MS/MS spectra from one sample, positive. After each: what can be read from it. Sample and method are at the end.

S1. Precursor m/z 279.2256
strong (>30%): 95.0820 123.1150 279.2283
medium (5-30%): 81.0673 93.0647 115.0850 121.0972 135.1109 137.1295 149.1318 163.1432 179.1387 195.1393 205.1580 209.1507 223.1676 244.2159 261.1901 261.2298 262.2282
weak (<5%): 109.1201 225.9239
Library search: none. No confident formula. Small ions: 135.1109 C5H15N2O2+. RT 5.9 min.

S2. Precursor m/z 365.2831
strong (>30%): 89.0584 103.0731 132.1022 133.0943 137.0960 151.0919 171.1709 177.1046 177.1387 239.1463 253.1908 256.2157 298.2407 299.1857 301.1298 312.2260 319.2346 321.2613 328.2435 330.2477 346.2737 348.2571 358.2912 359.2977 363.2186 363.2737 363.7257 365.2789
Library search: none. No confident formula. Precursor loses NH3 to 348.2571, H2O + NH3 to 330.2477. Small ions: 89.0584 C4H9O2+. Possible markers: 89.0584 (polyethylene glycol unit). RT 5.6 min.

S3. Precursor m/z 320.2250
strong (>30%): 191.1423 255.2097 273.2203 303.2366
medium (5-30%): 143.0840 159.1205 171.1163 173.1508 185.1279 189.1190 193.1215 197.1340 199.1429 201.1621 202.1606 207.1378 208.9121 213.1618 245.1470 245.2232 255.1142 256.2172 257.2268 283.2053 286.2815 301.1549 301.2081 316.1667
Ion formula probably C19H30NO3+. A better scan would help confirm this. RT 5.7 min.

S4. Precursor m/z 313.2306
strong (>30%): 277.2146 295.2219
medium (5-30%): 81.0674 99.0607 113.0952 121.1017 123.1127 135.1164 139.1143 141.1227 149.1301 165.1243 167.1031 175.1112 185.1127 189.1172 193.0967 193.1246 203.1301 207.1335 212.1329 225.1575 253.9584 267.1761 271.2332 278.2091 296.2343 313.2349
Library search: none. No confident formula. Precursor loses H2O to 295.2219. Small ions: 121.1017 C9H13+. RT 5.6 min.

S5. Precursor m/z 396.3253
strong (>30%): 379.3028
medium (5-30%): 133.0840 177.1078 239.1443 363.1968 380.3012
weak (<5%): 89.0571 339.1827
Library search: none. Ranked ion formulas (unconfirmed): C27H42NO+ (30% of fragment height). RT 6.0 min.

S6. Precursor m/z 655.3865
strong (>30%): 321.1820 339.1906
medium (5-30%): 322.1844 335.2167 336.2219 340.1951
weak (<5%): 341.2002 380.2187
Ion formula probably C40H56NaO6+. RT 5.6 min.
Assigned peaks: 335.2167 C18H32NaO4+; 339.1906 C20H28NaO3+

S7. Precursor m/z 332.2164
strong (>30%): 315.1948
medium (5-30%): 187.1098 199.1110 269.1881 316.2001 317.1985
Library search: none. Ranked ion formulas (unconfirmed): C15H30N3O5+ (75% of fragment height). RT 5.7 min.

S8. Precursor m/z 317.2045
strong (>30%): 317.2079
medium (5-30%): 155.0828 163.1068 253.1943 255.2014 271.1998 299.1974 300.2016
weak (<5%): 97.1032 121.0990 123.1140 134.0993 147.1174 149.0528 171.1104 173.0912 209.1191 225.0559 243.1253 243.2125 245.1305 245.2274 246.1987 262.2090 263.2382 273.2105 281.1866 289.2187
Ion formula probably C20H27O3+. What was isolated is the M+2 isotope of that ion. RT 5.6 min.

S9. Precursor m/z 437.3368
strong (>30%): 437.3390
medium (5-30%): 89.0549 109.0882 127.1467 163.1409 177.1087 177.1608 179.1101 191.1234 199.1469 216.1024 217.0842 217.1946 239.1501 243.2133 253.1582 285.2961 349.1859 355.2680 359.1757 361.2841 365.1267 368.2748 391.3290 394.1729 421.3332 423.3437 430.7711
Ion formula probably C30H45O2+. A better scan would help confirm this. Some main peaks are unassigned, so the spectrum may be mixed. RT 5.9 min.

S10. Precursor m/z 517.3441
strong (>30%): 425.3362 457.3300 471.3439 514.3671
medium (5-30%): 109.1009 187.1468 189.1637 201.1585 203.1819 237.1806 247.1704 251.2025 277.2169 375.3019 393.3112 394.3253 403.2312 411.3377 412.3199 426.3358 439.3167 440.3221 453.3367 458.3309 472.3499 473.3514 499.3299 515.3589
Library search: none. Ranked ion formulas (unconfirmed): C33H45N2O3+ (84% of fragment height); C26H49N2O8+ (80% of fragment height). RT 6.1 min.

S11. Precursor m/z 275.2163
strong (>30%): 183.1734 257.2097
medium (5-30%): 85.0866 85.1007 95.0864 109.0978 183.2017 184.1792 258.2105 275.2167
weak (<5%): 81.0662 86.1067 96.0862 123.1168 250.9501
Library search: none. No confident formula. Small ions: 85.1007 C6H13+. RT 5.8 min.

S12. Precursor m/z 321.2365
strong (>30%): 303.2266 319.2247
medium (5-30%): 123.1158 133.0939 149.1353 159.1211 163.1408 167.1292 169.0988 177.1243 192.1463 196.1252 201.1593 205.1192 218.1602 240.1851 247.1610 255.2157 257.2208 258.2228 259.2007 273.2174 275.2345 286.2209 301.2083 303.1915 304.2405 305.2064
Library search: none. Ranked ion formulas (unconfirmed): C15H33N2O5+ (68% of fragment height). The first would be C15H32N2O5 as [M+H]+. If C15H33N2O5+: peaks explained: 305.2064 C14H29N2O5+, 303.2266 C15H31N2O4+, 275.2345 C14H31N2O3+, 273.2174 C14H29N2O3+, 259.2007 C13H27N2O3+, 257.2208 C14H29N2O2+, 205.1192 C8H17N2O4+, 201.1593 C10H21N2O2+, 177.1243 C7H17N2O3+, 169.0988 C8H13N2O2+, 123.1158 C9H15+. Precursor loses H2O to 303.2266, CH2O2 + H2O to 257.2208. RT 5.6 min.

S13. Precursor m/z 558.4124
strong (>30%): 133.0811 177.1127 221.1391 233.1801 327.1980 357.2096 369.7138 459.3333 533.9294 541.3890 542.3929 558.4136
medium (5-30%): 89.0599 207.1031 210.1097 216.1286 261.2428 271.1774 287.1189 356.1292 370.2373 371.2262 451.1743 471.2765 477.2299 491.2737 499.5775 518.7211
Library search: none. No confident formula. Precursor loses NH3 to 541.3890. Small ions: 89.0599 C4H9O2+. Possible markers: 89.0599 (polyethylene glycol unit). RT 5.6 min.

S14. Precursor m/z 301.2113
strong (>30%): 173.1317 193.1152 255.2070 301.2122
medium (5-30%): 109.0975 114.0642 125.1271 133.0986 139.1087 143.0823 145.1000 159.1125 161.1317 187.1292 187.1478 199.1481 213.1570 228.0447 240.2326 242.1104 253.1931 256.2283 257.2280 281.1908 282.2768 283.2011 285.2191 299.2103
Ion formula probably C15H29N2O4+. RT 5.8 min.
Assigned peaks: 133.0986 C5H13N2O2+; 143.0823 C6H11N2O2+; 145.1000 C11H13+; 159.1125 C7H15N2O2+; 161.1317 C12H17+; 173.1317 C13H17+; 187.1478 C14H19+; 213.1570 C11H21N2O2+; 253.1931 C14H25N2O2+; 255.2070 C14H27N2O2+; 283.2011 C15H27N2O3+; 301.2122 precursor

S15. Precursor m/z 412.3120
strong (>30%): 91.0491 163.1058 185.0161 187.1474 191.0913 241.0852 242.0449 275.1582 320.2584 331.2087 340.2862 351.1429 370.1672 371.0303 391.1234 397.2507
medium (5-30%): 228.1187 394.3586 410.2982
Ion formula probably C22H42N3O4+. A better scan would help confirm this. RT 5.8 min.

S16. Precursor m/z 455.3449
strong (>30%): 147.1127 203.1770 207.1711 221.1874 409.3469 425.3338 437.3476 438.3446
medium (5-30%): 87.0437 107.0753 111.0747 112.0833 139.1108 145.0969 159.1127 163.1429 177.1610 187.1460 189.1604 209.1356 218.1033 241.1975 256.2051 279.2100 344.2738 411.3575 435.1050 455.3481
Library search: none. No confident formula. Precursor loses CH2O to 425.3338, CO2 to 411.3575. Small ions: 87.0437 C4H7O2+. RT 5.9 min.

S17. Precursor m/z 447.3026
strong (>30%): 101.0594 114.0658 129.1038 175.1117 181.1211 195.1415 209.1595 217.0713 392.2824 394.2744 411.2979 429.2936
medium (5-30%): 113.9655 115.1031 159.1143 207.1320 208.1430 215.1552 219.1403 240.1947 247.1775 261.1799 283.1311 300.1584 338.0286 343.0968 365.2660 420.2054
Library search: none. No confident formula. Precursor loses H2O to 429.2936. Small ions: 129.1038 C6H13N2O+. RT 5.5 min.

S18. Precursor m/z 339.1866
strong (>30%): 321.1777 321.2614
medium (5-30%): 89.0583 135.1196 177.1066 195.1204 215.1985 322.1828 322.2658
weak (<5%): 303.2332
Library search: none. No confident formula. Precursor loses H2O to 321.1777. Small ions: 89.0583 C4H9O2+. RT 5.6 min.

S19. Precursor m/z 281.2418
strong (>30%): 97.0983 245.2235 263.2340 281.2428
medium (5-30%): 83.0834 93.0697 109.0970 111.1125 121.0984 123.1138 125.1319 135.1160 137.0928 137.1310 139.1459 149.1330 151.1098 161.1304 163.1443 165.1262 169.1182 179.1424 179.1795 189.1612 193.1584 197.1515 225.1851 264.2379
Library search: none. No confident formula. RT 6.1 min.

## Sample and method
Organism or sample type: Homo sapiens
Instrument: maXis
Preparation in this study: Skin swab extracts analysed by LC-MS/MS on a maXis qTOF instrument.
This injection: material: skin swab extract
Project: skin swabs
